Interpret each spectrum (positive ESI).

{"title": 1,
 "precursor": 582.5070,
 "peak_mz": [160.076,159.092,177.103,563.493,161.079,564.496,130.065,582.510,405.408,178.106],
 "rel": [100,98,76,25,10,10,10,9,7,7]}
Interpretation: Ion C38H65N2O2+, likely [M+H]+ of C38H64N2O2; structure open. What was isolated is the M+1 isotope of that ion. Retention 707 s.

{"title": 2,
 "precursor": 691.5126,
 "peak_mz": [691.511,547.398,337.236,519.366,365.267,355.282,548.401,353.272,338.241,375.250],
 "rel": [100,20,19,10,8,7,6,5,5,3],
 "ann": ["precursor","C31H56NaO6+","","C29H52NaO6+","C20H38NaO4+","C19H40NaO4+","","","","C21H36NaO4+"]}
Interpretation: Ion C39H72NaO8+, likely [M+Na]+ of C39H72O8; structure open. Retention 710 s.
Structure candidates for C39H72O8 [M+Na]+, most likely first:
  CCCCCCCCCC(=O)OCCCCCCCC(=O)OCC(COC(=O)CCCCCCC)OC(=O)CCCCCCCCC (in silico): 11%
  not listed: 89%

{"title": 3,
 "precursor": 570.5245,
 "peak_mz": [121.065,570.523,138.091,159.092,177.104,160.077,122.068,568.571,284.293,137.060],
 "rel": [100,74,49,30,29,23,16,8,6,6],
 "ann": ["C8H9O+","precursor","C8H12NO+","","","C10H10NO+","","","","C8H9O2+"]}
Interpretation: Ion formula probably C38H68NO2+. This ion alone may not settle the call. Retention 722 s.

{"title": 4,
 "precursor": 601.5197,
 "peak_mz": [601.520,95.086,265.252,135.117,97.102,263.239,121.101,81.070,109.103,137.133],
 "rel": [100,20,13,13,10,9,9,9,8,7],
 "ann": ["precursor","C7H11+","C18H33O+","C10H15+","C7H13+","","C9H13+","C6H9+","","C10H17+"]}
Interpretation: Ion C39H69O4+, likely [M+H-H2O]+ of C39H70O5; structure open. A better scan would help confirm this. Retention 725 s.

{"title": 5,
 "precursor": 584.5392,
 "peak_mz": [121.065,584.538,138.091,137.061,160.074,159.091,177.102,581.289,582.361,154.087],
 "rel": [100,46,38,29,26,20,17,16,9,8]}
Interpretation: Fragments with one fitting formula: 154.087 C8H12NO2+, 138.091 C8H12NO+, 121.065 C8H9O+. Ranked ion formulas (unconfirmed): C39H70NO2+ (score 0.34, explains 33%). Retention 736 s.

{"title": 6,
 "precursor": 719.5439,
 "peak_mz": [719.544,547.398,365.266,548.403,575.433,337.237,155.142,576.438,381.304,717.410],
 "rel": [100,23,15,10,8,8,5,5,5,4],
 "ann": ["precursor","C31H56NaO6+","C20H38NaO4+","","","C20H33O4+","","","",""]}
Interpretation: Ion C41H76NaO8+, likely [M+Na]+ of C41H76O8; structure open. Retention 747 s.

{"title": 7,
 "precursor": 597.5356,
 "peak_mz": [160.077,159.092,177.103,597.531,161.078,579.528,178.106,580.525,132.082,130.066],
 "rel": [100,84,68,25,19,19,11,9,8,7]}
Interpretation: Fragments with one fitting formula: 159.092 C10H11N2+, 130.066 C9H8N+. Possible markers: 159.092 (tryptophan immonium). Retention 775 s.

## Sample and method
Source given for the study: food metagenome
MS platform: maXis
Preparation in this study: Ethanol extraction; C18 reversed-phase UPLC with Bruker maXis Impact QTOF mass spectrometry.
Method: C18 RP-UPLC, Bruker maXis Impact QTOF
Extract: ethanol
Material: food
Data set: ONR - Human Diet - QTOF
